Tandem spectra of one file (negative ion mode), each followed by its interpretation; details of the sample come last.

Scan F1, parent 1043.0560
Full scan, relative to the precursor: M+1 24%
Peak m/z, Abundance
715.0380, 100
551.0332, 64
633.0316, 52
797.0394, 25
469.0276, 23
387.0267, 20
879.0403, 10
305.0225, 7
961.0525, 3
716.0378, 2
Reads as salt cluster ion (C26H39O26Na12-). Elutes at 312 s.

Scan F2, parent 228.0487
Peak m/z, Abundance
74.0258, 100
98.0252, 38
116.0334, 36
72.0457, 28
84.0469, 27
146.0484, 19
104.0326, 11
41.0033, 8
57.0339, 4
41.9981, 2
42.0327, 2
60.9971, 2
By mass alone: 98.0252 C4H4NO2-, 74.0258 C2H4NO2-, 72.0457 C3H6NO-, 41.0033 C2HO-. Commonly read as 74.0258 (glycinate), though other structures fit. Elutes at 311 s.

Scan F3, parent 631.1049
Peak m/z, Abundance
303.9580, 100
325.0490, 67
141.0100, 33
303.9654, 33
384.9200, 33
Reads as inorganic or metal-containing ion. Elutes at 315 s.

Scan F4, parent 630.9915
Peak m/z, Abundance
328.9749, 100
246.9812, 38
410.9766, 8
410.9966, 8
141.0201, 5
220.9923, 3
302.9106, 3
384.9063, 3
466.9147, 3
Reads as inorganic or metal-containing ion. Elutes at 318 s.

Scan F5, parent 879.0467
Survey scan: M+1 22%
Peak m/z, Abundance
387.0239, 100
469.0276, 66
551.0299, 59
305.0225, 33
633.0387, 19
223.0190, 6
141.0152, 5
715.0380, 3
Reads as salt cluster ion (C22H33O22Na10-). Elutes at 310 s.

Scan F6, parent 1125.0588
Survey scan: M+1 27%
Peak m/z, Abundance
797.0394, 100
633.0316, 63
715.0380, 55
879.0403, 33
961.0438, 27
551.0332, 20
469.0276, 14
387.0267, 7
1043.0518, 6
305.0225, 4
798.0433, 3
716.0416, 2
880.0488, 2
Reads as salt cluster ion (C28H42O28Na13-). Elutes at 312 s.

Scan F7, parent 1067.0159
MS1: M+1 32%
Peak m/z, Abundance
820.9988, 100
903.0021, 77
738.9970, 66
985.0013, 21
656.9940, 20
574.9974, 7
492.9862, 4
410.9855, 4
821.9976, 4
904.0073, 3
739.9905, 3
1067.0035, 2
Reads as salt cluster ion (C24H39O28Na11K-). Elutes at 313 s.

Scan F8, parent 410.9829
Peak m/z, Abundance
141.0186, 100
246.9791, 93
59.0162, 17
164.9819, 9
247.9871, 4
Formula candidates: C9H8N4O13P-, score 0.10. Elutes at 313 s.

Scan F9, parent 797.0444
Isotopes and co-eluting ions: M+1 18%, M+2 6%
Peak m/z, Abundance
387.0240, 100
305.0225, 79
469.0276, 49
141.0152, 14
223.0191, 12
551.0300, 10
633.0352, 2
Reads as salt cluster ion (C20H30O20Na9-). Elutes at 313 s.

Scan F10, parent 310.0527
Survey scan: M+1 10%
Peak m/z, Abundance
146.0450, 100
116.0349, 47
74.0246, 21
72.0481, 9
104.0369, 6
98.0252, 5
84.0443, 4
Formula candidates: C8H12N3O10-, score 0.59. The first would be C8H13N3O10 as [M-H]-. If C8H12N3O10-: main product ions: 146.0450 C5H8NO4-, 116.0349 C4H6NO3-, 98.0252 C4H4NO2-, 84.0443 C4H6NO-, 74.0246 C2H4NO2-. Elutes at 311 s.

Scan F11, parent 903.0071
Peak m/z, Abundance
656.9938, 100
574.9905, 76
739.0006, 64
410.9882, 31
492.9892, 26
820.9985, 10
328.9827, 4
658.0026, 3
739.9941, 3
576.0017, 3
Reads as salt cluster ion (C20H31O22F3Na8K-). Elutes at 320 s.

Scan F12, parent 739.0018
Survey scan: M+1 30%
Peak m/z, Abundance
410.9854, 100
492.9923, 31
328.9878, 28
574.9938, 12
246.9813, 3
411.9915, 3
Reads as salt cluster ion (C14H23N2O21Na8-). Elutes at 319 s.

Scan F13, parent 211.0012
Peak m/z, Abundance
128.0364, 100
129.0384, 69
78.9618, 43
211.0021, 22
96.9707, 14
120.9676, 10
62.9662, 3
Ion C5H8O7P-, likely [M-H]- of C5H9O7P; structure open. Much of the strong signal is not assigned to this ion. Elutes at 308 s.

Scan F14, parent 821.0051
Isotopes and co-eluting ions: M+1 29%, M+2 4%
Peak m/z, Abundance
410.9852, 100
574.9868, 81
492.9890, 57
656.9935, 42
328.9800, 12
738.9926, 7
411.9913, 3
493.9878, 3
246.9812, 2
Reads as salt cluster ion (C16H26N2O23Na9-). Elutes at 318 s.

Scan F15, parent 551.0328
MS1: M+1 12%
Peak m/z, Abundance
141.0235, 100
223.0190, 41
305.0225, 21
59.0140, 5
Reads as salt cluster ion (C14H21O14Na6-). This scan alone may not settle the call. Elutes at 312 s.

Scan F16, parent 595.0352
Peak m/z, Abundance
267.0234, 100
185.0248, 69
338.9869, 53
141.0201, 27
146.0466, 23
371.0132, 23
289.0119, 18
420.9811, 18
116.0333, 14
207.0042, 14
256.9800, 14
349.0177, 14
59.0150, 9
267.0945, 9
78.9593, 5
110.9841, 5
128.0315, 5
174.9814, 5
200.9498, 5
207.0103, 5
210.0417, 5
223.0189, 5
By mass alone: 141.0201 C6H5O4-, 59.0150 C2H3O2-. Elutes at 309 s.

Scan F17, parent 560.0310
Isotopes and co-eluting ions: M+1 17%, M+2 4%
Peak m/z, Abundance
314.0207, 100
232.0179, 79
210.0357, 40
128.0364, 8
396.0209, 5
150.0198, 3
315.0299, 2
Formula candidates: C16H19NO19P-, score 0.22. Elutes at 308 s.

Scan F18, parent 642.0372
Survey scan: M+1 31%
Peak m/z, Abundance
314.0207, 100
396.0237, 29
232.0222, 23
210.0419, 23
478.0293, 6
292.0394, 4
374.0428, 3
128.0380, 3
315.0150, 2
Formula candidates: C27H16NO18-, score 0.27. Elutes at 308 s.

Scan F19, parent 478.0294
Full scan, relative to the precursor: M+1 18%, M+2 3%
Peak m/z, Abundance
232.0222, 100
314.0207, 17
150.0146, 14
Formula candidates: C16H16NO14S-, score 0.22. Elutes at 308 s.

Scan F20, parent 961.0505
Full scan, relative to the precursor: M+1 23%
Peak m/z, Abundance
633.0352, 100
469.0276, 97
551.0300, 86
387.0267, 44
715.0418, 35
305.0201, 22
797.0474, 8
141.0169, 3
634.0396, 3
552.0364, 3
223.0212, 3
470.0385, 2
Reads as salt cluster ion (C24H36O24Na11-). Elutes at 313 s.

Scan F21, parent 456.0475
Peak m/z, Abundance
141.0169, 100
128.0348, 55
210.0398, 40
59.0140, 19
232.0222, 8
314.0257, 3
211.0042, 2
By mass alone: 128.0348 C5H6NO3-, 59.0140 C2H3O2-. Elutes at 307 s.

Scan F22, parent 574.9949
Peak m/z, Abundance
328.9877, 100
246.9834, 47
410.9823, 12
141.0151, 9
Reads as inorganic or metal-containing ion. Elutes at 318 s.

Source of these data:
Organism or sample type: Homo sapiens
Mass spectrometer: ABI Sciex 6600 TripleTOF
Genotype: wild type
Strain: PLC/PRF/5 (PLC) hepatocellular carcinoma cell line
Material: Cultured cells
This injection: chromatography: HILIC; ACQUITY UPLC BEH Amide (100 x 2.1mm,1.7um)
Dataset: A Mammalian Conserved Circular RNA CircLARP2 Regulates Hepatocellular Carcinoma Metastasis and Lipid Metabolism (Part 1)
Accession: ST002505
